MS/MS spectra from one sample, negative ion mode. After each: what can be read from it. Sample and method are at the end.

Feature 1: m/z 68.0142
50.004 69 C3N-
58.913 7
68.014 100 C3H2NO- (precursor)
-> Likely formula C3H3NO ([M-H]-, ion C3H2NO-). This scan alone may not settle the call. (p = 0.85). RT 17.9 min. CE 77.

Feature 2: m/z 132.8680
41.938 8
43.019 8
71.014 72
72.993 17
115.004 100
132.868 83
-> No annotation. The spectrum may be mixed. RT 17.9 min. CE 77.

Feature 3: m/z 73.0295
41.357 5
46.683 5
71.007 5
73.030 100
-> The ion is C3H5O2-. This scan alone may not settle the call. RT 17.9 min. CE 77.

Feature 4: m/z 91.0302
49.321 18
50.004 53 C3N-
51.345 22
91.030 100 C5H3N2- (precursor)
-> Likely formula C5H4N2 ([M-H]-, ion C5H3N2-). This scan alone may not settle the call. (p = 0.82). RT 17.9 min. CE 77.
Chance of each structure for C5H4N2 [M-H]-: 0.33 Pyrrole-2-carbonitrile, N#Cc1ccc[nH]1 | 0.05 1H-pyrrole-3-carbonitrile, N#Cc1cc[nH]c1 | 0.62 something else

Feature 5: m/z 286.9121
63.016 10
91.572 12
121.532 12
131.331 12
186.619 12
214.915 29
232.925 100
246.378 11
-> Reads as inorganic or metal-containing ion. This scan alone may not settle the call. (p = 0.78). RT 17.9 min. CE 77.

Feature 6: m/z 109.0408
67.030 76 C3H3N2-
68.554 32
79.403 35
82.030 55 C4H4NO-
109.041 100 C5H5N2O- (precursor)
-> Likely formula C5H6N2O ([M-H]-, ion C5H5N2O-). (p = 0.99). RT 17.9 min. CE 77.

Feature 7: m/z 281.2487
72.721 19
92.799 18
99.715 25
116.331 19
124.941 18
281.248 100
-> The ion is C18H33O2-. This scan alone may not settle the call. RT 17.9 min. CE 77.

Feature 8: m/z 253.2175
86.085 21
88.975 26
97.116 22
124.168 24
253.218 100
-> The ion is C16H29O2-. RT 17.9 min. CE 77.

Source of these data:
Organism or sample type: Escherichia coli
MS platform: Thermo Orbitrap Exploris 240
Dose: 4x MIC
Strain: clinical isolate
Material: bacterial cell pellet
Time: 4 h
Study: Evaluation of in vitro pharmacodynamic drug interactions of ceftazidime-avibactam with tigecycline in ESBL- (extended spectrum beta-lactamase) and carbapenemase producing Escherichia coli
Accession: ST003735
